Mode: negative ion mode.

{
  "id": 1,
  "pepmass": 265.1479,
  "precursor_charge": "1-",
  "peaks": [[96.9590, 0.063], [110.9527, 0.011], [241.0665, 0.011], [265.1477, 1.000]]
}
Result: Ion formula probably C12H25O4S-. Retention 11.5 min. CE 25.

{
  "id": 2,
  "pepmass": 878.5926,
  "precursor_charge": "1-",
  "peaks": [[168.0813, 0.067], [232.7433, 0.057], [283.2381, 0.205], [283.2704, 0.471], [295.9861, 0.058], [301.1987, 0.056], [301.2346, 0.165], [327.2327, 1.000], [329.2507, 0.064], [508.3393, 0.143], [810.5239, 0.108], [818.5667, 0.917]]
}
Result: The ion is C49H85NO10P-. A better scan would help confirm this. Retention 11.5 min. CE 25.

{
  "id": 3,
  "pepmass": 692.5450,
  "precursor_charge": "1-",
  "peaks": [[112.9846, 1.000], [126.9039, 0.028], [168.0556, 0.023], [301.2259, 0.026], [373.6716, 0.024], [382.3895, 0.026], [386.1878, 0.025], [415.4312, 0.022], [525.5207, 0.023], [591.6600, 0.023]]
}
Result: Ion formula probably C39H75NNaO7-. This ion alone may not settle the call. (p = 0.73). Retention 11.5 min. CE 25.
Peaks: 112.9846 C2H2NaO4-

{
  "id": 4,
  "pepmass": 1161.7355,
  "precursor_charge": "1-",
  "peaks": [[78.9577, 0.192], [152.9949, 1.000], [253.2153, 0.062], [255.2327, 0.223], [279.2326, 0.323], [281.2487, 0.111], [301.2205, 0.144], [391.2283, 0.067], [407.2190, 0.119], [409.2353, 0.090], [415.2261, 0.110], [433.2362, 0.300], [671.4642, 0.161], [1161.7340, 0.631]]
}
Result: Ion formula probably C61H111O16P2-. (p = 0.59). Retention 11.5 min. CE 25.
Peaks: 1161.7340 C61H111O16P2- (precursor); 671.4642 C37H68O8P-; 433.2362 C21H38O7P-; 415.2261 C21H36O6P-; 409.2353 C19H38O7P-; 407.2190 C19H36O7P-; 391.2283 C26H31O3-; 281.2487 C18H33O2-; 279.2326 C18H31O2-; 255.2327 C16H31O2-; 152.9949 C3H6O5P-

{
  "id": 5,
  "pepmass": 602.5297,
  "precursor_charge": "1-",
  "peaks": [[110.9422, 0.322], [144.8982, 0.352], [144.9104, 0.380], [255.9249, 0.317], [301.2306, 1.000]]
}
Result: Likely inorganic or metal-containing ion. (p = 0.65). Retention 11.5 min. CE 25.

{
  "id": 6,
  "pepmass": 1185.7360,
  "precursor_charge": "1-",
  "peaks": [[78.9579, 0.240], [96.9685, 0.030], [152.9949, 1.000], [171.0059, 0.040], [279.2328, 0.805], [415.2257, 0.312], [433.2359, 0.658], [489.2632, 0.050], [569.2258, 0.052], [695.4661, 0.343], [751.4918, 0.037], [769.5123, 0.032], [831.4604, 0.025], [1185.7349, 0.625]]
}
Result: C63H111O16P2-; most likely C63H112O16P2 as [M-H]-. No structure assigned. (p = 0.74). Retention 11.5 min. CE 25.
Peaks: 1185.7349 C63H111O16P2- (precursor); 695.4661 C39H68O8P-; 433.2359 C21H38O7P-; 415.2257 C21H36O6P-; 279.2328 C18H31O2-; 152.9949 C3H6O5P-
Possible structures for C63H112O16P2 [M-H]- (probability): 43% CCCCCC=CCC=CCCCCCCCC(=O)OCC(O)COP(=O)(O)OCC(O)COP(=O)(O)OCC(COC(=O)CCCCCCCC=CCC=CCCCCC)OC(=O)CCCCCCCC=CCC=CCCCCC; 15% 1,2,2'-trilinoleoyl-,1'-monolysocardiolipin, CCCCCC=CCC=CCCCCCCCC(=O)OCC(COP(=O)(O)OCC(O)COP(=O)(O)OCC(CO)OC(=O)CCCCCCCC=CCC=CCCCCC)OC(=O)CCCCCCCC=CCC=CCCCCC; 42% other

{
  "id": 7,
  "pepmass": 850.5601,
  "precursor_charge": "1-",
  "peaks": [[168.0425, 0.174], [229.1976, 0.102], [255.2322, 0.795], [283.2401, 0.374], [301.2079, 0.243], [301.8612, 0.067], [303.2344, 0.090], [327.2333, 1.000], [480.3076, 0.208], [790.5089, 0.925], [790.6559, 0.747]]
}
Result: C47H81NO10P-; most likely C46H80NO8P as [M+HCOO]-. No structure assigned. Likely class: Glycerophospholipids. (p = 0.89). Retention 11.5 min. CE 25.
Peaks: 480.3076 C27H44O7-•; 327.2333 C22H31O2-; 255.2322 C16H31O2-; 168.0425 C4H11NO4P-

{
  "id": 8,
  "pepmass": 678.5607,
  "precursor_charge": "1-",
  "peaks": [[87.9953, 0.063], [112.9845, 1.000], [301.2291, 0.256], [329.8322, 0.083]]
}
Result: Likely inorganic or metal-containing ion. (p = 0.65). Retention 11.5 min. CE 25.

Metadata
Organism or sample type: Mus musculus
Mass spectrometer: Thermo Q Exactive Plus Orbitrap
Study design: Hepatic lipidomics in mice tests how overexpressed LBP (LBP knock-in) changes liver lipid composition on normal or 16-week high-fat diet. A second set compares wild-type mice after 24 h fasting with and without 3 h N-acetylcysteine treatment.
Material: liver
Time: 3 h NAC
Method: negative mode, reversed phase C18
Genotype: wild type
Treatment: 24 h fasting then N-acetylcysteine
Title: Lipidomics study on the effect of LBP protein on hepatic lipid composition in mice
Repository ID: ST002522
